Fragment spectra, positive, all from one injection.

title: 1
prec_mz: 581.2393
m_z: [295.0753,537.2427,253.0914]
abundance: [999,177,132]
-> Tentative composition C33H33N4O6+. Likely class: Tetrapyrroles and derivatives. A better scan would help confirm this. Estimated probability 0.73. RT = 2.4 min.
Fragment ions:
- 295.0753: C21H11O2+

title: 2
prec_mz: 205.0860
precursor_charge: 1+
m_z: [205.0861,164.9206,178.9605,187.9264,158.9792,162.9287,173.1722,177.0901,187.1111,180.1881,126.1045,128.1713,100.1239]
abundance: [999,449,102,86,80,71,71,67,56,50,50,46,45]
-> Tentative composition C12H13O3+. A better scan would help confirm this. RT = 1.5 min

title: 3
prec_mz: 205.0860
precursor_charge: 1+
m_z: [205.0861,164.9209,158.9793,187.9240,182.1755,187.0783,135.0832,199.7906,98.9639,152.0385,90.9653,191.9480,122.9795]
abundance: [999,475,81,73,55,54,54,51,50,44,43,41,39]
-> Tentative composition C12H13O3+. A better scan would help confirm this. RT = 0.9 min

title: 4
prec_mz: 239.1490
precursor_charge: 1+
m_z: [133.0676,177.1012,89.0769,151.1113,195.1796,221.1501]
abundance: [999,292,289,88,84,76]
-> The ion is C10H23O6+. A better scan would help confirm this. Much of the strong signal is not assigned to this ion. RT = 2.5 min

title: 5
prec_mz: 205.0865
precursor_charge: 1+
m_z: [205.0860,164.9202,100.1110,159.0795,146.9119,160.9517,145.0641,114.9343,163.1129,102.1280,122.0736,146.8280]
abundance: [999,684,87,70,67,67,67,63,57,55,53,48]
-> Reads as inorganic or metal-containing ion. A better scan would help confirm this. Estimated probability 0.77. RT = 0.1 min

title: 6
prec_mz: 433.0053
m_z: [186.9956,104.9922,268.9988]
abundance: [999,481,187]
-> Likely salt cluster ion: C10H15O10Na6+. Estimated probability 0.87. RT = 2.6 min

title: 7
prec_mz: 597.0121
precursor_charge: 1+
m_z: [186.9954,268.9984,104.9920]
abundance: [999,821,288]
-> Likely salt cluster ion: C14H21O14Na8+. Estimated probability 0.94. RT = 2.6 min

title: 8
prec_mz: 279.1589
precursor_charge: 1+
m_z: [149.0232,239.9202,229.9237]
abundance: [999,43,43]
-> Likely formula C16H22O4 ([M+H]+, ion C16H23O4+). Likely class: Benzene and substituted derivatives. Estimated probability 0.92. RT = 1.1 min.
Ranked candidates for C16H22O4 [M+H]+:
- Dibutyl phthalate, CCCCOC(=O)c1ccccc1C(=O)OCCCC, p=0.30
- Diisobutyl phthalate, CC(C)COC(=O)c1ccccc1C(=O)OCC(C)C, p=0.08
- MEHP, CCCCC(CC)COC(=O)c1ccccc1C(=O)O, p=0.05
- Octyl hydrogen phthalate, CCCCCCCCOC(=O)c1ccccc1C(=O)O, p=0.05
- not listed, p=0.52
Fragment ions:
- 149.0232: C8H5O3+

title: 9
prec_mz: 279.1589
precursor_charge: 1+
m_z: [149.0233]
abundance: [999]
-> Likely formula C16H22O4 ([M+H]+, ion C16H23O4+). Likely class: Benzene and substituted derivatives. Estimated probability 0.77. RT = 2.3 min.
Ranked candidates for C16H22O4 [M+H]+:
- Dibutyl phthalate, CCCCOC(=O)c1ccccc1C(=O)OCCCC, p=0.27
- Octyl hydrogen phthalate, CCCCCCCCOC(=O)c1ccccc1C(=O)O, p=0.05
- Diisobutyl phthalate, CC(C)COC(=O)c1ccccc1C(=O)OCC(C)C, p=0.05
- not listed, p=0.63
Fragment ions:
- 149.0233: C8H5O3+

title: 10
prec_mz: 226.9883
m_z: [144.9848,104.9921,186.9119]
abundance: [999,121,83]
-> Reads as inorganic or metal-containing ion. Estimated probability 0.80. RT = 2.7 min

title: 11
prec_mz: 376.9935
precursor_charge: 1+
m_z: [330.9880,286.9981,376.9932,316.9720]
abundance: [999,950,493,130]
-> Neutral losses: CH2O2 to 330.9880, C2H4O2 to 316.9720. Ranked ion formulas (unconfirmed): C9H14O12PS+ (score 0.17, explains 96%). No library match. RT = 2.1 min

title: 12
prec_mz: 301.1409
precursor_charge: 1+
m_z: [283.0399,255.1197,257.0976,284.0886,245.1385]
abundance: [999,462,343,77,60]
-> Tentative composition C16H22NaO4+. This ion alone may not settle the call. Much of the strong signal is not assigned to this ion. RT = 2.5 min

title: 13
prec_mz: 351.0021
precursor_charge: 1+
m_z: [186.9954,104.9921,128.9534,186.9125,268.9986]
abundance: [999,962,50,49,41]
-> Likely salt cluster ion: C8H12O8Na5+. Estimated probability 0.97. RT = 2.5 min

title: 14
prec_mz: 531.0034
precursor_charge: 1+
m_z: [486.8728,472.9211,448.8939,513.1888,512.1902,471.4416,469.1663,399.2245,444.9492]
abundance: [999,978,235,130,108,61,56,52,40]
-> Reads as inorganic or metal-containing ion. A better scan would help confirm this. Estimated probability 0.78. RT = 2.7 min

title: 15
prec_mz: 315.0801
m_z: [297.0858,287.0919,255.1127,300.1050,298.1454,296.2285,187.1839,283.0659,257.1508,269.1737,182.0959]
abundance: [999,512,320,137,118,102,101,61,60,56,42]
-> Tentative composition C10H16N2NaO8+. This ion alone may not settle the call. Much of the strong signal is not assigned to this ion. RT = 2.2 min

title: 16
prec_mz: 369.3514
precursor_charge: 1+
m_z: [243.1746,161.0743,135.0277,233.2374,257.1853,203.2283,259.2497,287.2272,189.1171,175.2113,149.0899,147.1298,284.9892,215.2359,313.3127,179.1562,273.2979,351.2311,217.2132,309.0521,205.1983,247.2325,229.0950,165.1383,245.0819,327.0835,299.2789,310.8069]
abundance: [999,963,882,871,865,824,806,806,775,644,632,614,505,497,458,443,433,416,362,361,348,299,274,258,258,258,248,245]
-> The ion is C27H45+. A better scan would help confirm this. Much of the strong signal is not assigned to this ion. RT = 1.3 min

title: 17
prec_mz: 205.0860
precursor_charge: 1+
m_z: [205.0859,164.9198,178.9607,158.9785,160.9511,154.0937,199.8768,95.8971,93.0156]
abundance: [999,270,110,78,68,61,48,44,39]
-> Tentative composition C12H13O3+. A better scan would help confirm this. RT = 2.0 min

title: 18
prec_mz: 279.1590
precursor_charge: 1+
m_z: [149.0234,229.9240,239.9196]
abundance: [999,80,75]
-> Likely formula C16H22O4 ([M+H]+, ion C16H23O4+). Likely class: Benzene and substituted derivatives. Estimated probability 0.92. RT = 0.7 min.
Ranked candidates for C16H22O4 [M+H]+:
- Dibutyl phthalate, CCCCOC(=O)c1ccccc1C(=O)OCCCC, p=0.30
- Diisobutyl phthalate, CC(C)COC(=O)c1ccccc1C(=O)OCC(C)C, p=0.08
- MEHP, CCCCC(CC)COC(=O)c1ccccc1C(=O)O, p=0.05
- Octyl hydrogen phthalate, CCCCCCCCOC(=O)c1ccccc1C(=O)O, p=0.05
- not listed, p=0.52
Fragment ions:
- 149.0234: C8H5O3+

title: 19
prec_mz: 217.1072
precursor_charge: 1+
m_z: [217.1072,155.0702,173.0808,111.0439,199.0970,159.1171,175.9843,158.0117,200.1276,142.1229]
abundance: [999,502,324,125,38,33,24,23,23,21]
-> Ranked ion formulas (unconfirmed): C10H17O5+ (score 0.77, explains 60%). Top candidate: [M+H]+ of C10H16O5. Under C10H17O5+: peaks explained: 199.0970 C10H15O4+, 173.0808 C8H13O4+, 155.0702 C8H11O3+, 111.0439 C6H7O2+. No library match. RT = 2.9 min

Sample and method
Organism: Homo sapiens
Study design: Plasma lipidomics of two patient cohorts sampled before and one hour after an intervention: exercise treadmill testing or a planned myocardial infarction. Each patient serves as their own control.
Sample metadata: method: LC-MS positive mode, Orbitrap Velos, CSH column; extract: modified Folch chloroform/methanol; material: plasma
Title: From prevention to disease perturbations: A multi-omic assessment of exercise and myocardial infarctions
